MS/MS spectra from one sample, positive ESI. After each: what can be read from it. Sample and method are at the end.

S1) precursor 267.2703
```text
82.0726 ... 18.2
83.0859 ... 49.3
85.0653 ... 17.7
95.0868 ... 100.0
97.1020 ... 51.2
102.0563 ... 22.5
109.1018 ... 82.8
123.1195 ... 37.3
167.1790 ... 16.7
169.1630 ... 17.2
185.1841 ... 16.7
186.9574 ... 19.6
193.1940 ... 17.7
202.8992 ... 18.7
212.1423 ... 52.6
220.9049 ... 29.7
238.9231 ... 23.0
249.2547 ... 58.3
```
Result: Best ion formula, uncertain: C18H35O+. Much of the strong signal is not assigned to this ion. RT 6.9 min.

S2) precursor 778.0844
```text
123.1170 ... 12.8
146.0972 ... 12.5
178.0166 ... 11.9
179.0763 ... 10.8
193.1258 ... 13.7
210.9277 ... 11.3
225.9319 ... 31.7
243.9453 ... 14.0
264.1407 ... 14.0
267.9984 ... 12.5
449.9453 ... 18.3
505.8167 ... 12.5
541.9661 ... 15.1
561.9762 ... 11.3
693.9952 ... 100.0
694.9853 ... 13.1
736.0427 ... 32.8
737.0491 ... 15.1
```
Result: Not annotated. RT 7.2 min.

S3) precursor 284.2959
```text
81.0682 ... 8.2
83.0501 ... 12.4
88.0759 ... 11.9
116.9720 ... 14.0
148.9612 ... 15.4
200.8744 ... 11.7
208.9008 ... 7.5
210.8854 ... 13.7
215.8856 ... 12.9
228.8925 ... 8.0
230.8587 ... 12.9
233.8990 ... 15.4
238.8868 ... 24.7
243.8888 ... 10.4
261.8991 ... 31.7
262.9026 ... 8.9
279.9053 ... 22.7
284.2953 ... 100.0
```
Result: Best ion formula, uncertain: C18H38NO+. Much of the strong signal is not assigned to this ion. RT 7.4 min.

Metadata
Mass spectrometer: maXis
Run type: pooled QC
Data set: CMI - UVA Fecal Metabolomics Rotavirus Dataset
